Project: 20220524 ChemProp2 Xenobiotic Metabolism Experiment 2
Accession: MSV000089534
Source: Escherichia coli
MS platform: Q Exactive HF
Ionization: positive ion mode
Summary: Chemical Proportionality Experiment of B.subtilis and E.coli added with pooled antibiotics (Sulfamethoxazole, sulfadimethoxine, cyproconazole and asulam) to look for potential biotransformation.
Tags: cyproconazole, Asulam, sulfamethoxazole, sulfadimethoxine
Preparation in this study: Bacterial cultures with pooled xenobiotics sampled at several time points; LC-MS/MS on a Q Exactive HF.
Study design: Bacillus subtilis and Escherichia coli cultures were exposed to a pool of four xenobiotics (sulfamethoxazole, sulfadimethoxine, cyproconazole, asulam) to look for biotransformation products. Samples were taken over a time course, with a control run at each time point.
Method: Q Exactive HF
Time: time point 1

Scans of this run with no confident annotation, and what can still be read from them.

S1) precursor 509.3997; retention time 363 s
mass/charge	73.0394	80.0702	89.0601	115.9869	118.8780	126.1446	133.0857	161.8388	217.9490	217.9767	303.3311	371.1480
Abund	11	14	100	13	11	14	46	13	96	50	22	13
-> Ion formula probably C34H53O3+. This scan alone may not settle the call.

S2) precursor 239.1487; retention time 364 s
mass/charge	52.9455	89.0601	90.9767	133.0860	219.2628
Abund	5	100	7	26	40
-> Tentatively pentaethylene glycol, OCCOCCOCCOCCOCCO (C10H22O6, [M+H]+). Class: Organooxygen compounds. Confidence 0.67.
Chance of each structure for C10H22O6 [M+H]+: pentaethylene glycol, OCCOCCOCCOCCOCCO, p=67%; not listed, p=33%
Peaks: 89.0601: C4H9O2+; 133.0860: C6H13O3+

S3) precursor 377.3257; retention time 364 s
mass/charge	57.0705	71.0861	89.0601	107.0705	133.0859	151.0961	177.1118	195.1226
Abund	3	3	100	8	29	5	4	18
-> [M+H]+ of C21H44O5; a weak lead is 2-[2-[2-(2-tridecoxyethoxy)ethoxy]ethoxy]ethanol, CCCCCCCCCCCCCOCCOCCOCCOCCO or something close to it. Class: Organooxygen compounds. Confidence 0.57.
Chance of each structure for C21H44O5 [M+H]+: 2-[2-[2-(2-tridecoxyethoxy)ethoxy]ethoxy]ethanol, CCCCCCCCCCCCCOCCOCCOCCOCCO, p=57%; not listed, p=43%
Peaks: 107.0705: C4H11O3+; 151.0961: C6H15O4+; 195.1226: C8H19O5+

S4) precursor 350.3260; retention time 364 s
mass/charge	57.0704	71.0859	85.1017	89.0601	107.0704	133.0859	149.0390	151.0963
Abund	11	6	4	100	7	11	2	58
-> [M+NH4]+ of C19H40O4; a weak lead is 2-[2-(2-tridecoxyethoxy)ethoxy]ethanol, CCCCCCCCCCCCCOCCOCCOCCO or something close to it. Class: Organooxygen compounds. Confidence 0.57.
Chance of each structure for C19H40O4 [M+NH4]+: 2-[2-(2-tridecoxyethoxy)ethoxy]ethanol, CCCCCCCCCCCCCOCCOCCOCCO, p=57%; 2-[2-[2-(11-methyldodecoxy)ethoxy]ethoxy]ethanol, CC(C)CCCCCCCCCCOCCOCCOCCO, p=7%; not listed, p=36%
Peaks: 57.0704: C4H9+; 71.0859: C5H11+; 107.0704: C4H11O3+; 151.0963: C6H15O4+

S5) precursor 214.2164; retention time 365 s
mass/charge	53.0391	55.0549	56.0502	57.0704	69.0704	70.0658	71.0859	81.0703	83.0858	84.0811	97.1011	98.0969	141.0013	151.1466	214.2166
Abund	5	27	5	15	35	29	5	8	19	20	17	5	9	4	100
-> Ion C13H28NO+, likely [M+H]+ of C13H27NO; structure open. Confidence 0.78.
Peaks: 53.0391: C4H5+; 55.0549: C4H7+; 56.0502: C3H6N+; 57.0704: C4H9+; 69.0704: C5H9+; 70.0658: C4H8N+; 71.0859: C5H11+; 81.0703: C6H9+; 83.0858: C6H11+; 84.0811: C5H10N+; 97.1011: C7H13+; 98.0969: C6H12N+; 214.2166: C13H28NO+ (precursor)

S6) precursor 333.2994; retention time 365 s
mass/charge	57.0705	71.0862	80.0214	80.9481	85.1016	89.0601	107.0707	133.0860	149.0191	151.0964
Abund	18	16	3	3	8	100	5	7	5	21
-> [M+H]+ of C19H40O4; a weak lead is 2-[2-(2-tridecoxyethoxy)ethoxy]ethanol, CCCCCCCCCCCCCOCCOCCOCCO or something close to it. Class: Organooxygen compounds. Confidence 0.64.
Chance of each structure for C19H40O4 [M+H]+: 2-[2-(2-tridecoxyethoxy)ethoxy]ethanol, CCCCCCCCCCCCCOCCOCCOCCO, p=64%; 2-[2-[2-(11-methyldodecoxy)ethoxy]ethoxy]ethanol, CC(C)CCCCCCCCCCOCCOCCOCCO, p=4%; not listed, p=32%
Peaks: 57.0705: C4H9+; 71.0862: C5H11+; 85.1016: C6H13+; 107.0707: C4H11O3+; 151.0964: C6H15O4+

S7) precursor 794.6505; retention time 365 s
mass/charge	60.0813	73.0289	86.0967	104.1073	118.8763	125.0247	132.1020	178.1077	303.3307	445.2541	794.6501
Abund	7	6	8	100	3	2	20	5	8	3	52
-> Ion formula probably C47H88NO8+. Confidence 0.67.
Peaks: 60.0813: C3H10N+; 73.0289: C3H5O2+; 86.0967: C5H12N+; 104.1073: C5H14NO+; 132.1020: C6H14NO2+; 178.1077: C7H16NO4+; 794.6501: C47H88NO8+ (precursor)

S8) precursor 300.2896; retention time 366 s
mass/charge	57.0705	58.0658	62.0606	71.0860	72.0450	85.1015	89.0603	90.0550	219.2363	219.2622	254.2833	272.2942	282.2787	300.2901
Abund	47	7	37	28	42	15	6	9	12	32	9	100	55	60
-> Ion C18H38NO2+, likely [M+H]+ of C18H37NO2; structure open. Confidence 0.83.
Peaks: 57.0705: C4H9+; 58.0658: C3H8N+; 62.0606: C2H8NO+; 71.0860: C5H11+; 72.0450: C3H6NO+; 85.1015: C6H13+; 90.0550: C3H8NO2+; 254.2833: C17H36N+ loss of CH2O2; 272.2942: C17H38NO+ loss of CO; 282.2787: C18H36NO+ loss of H2O; 300.2901: C18H38NO2+ (precursor)

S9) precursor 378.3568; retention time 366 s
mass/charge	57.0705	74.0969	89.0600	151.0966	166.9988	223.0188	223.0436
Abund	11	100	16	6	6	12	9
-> Small ions: 151.0966 C6H15O4+, 89.0600 C4H9O2+, 74.0969 C4H12N+. Often a marker: 89.0600 (polyethylene glycol unit); isomers are possible.

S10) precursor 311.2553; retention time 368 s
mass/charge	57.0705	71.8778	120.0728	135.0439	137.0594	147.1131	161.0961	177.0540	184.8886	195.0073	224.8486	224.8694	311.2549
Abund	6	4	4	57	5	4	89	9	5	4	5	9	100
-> Ion formula probably C17H36NaO3+. Another ion of the same compound would help confirm this.

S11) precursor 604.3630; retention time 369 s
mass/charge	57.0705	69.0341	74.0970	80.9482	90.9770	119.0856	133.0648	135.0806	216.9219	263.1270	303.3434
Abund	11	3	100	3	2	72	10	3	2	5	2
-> Formula candidates: C37H50NO6+ (62% of fragment height). If C37H50NO6+: assigned ions: 263.1270 C15H19O4+, 133.0648 C9H9O+, 119.0856 C9H11+, 74.0970 C4H12N+, 57.0705 C4H9+.

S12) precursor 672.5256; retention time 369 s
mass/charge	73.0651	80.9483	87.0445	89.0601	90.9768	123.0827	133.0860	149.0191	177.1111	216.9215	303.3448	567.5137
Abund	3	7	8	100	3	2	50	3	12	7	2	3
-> [M+NH4]+ of C34H70O11; a weak lead is CCCCCCCCCCCCCCOCCOCCOCCOCCOCCOCCOCCOCCOCCOCCO or something close to it. Class: Organooxygen compounds. Confidence 0.53.
Chance of each structure for C34H70O11 [M+NH4]+: CCCCCCCCCCCCCCOCCOCCOCCOCCOCCOCCOCCOCCOCCOCCO, p=53%; not listed, p=47%
Peaks: 87.0445: C4H7O2+; 89.0601: C4H9O2+; 133.0860: C6H13O3+

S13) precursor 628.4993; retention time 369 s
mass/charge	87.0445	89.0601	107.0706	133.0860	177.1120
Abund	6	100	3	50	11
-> [M+NH4]+ of C32H66O10; a weak lead is CCCCCCCCCCCCCCOCCOCCOCCOCCOCCOCCOCCOCCOCCO or something close to it. Class: Organooxygen compounds. Confidence 0.66.
Chance of each structure for C32H66O10 [M+NH4]+: CCCCCCCCCCCCCCOCCOCCOCCOCCOCCOCCOCCOCCOCCO, p=66%; not listed, p=34%
Peaks: 87.0445: C4H7O2+; 89.0601: C4H9O2+; 133.0860: C6H13O3+; 177.1120: C8H17O4+

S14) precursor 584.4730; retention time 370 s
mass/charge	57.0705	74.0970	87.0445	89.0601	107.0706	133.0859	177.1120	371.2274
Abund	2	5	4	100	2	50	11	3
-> [M+NH4]+ of C30H62O9; a weak lead is CCCCCCCCCCCCCCOCCOCCOCCOCCOCCOCCOCCOCCO or something close to it. Class: Organooxygen compounds. Confidence 0.60.
Chance of each structure for C30H62O9 [M+NH4]+: CCCCCCCCCCCCCCOCCOCCOCCOCCOCCOCCOCCOCCO, p=60%; not listed, p=40%
Peaks: 87.0445: C4H7O2+; 89.0601: C4H9O2+; 133.0859: C6H13O3+; 177.1120: C8H17O4+

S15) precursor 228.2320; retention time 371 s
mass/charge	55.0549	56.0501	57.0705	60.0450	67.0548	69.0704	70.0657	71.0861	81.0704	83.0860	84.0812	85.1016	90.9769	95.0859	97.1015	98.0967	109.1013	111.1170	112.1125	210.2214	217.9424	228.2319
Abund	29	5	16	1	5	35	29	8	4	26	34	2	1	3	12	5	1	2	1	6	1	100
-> Ion C14H30NO+, likely [M+H]+ of C14H29NO; structure open. Confidence 0.87.
Peaks: 55.0549: C4H7+; 56.0501: C3H6N+; 57.0705: C4H9+; 67.0548: C5H7+; 69.0704: C5H9+; 70.0657: C4H8N+; 71.0861: C5H11+; 81.0704: C6H9+; 83.0860: C6H11+; 84.0812: C5H10N+; 85.1016: C6H13+; 95.0859: C7H11+; 97.1015: C7H13+; 98.0967: C6H12N+; 111.1170: C8H15+; 210.2214: C14H28N+ loss of H2O; 228.2319: C14H30NO+ (precursor)

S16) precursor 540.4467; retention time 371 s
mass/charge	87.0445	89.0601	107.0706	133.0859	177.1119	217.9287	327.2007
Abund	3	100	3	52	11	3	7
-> [M+NH4]+ of C28H58O8; a weak lead is CCCCCCCCCCCCCCOCCOCCOCCOCCOCCOCCOCCO or something close to it. Class: Organooxygen compounds. Confidence 0.60.
Chance of each structure for C28H58O8 [M+NH4]+: CCCCCCCCCCCCCCOCCOCCOCCOCCOCCOCCOCCO, p=60%; not listed, p=40%
Peaks: 327.2007: C14H31O8+

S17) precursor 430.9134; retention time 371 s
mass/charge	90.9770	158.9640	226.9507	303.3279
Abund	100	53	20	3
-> Reads as salt cluster ion (C6H6O12Na7+). Confidence 0.84.

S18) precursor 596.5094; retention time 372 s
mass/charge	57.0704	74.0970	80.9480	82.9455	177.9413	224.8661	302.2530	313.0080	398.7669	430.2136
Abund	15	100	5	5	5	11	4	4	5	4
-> Small ions: 74.0970 C4H12N+, 57.0704 C4H9+.

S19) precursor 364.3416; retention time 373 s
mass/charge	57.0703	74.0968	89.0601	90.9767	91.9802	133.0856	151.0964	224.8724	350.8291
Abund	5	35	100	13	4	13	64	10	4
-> Ion formula probably C20H46NO4+. Confidence 0.80.
Peaks: 57.0703: C4H9+; 151.0964: C6H15O4+
